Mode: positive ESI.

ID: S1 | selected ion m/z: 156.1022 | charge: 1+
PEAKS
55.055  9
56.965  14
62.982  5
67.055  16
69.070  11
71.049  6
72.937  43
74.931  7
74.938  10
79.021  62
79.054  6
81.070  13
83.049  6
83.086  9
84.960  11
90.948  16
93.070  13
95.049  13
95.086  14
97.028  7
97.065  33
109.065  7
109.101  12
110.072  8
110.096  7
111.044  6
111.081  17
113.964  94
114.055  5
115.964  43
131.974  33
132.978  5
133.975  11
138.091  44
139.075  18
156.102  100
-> Composition C8H14NO2+; not identified further. Much of the strong signal is not assigned to this ion. Elutes at 18 s.

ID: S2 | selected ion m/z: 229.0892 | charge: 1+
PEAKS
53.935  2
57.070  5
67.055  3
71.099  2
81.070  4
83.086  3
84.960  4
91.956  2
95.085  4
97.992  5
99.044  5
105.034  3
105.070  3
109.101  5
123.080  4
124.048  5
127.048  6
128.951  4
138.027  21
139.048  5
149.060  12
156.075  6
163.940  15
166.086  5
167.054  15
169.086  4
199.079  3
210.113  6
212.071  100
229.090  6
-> Losses from the precursor: C3H9NO2 to 138.027. Small ions: 109.101 C8H13+. No formula scored well. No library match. Elutes at 23 s.

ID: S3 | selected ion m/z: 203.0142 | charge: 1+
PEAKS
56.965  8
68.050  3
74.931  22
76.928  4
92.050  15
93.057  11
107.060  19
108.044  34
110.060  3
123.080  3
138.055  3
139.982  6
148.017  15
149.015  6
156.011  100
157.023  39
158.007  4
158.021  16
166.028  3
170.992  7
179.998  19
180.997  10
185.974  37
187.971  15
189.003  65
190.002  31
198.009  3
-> No formula scored well. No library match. Elutes at 131 s.

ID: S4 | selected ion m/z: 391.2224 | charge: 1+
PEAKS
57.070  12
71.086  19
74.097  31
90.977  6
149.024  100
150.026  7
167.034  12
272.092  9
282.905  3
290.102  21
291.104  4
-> Small ions: 74.097 C4H12N+, 71.086 C5H11+, 57.070 C4H9+. Ranked ion formulas (unconfirmed): C21H31N2O5+ (79% of fragment height). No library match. Elutes at 174 s.

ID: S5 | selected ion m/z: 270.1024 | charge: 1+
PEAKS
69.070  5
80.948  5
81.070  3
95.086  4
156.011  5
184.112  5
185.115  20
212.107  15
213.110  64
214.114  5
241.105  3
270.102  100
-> Small ions: 95.086 C7H11+, 69.070 C5H9+. No formula scored well. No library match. Elutes at 219 s.

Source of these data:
Species: Homo sapiens
Mass spectrometer: Q Exactive
Run details: extract: ethanol-water (9:1); method: C18 reverse phase, positive ESI, Q Exactive
Keywords: SEED, untargeted metabolomics, fecal
MassIVE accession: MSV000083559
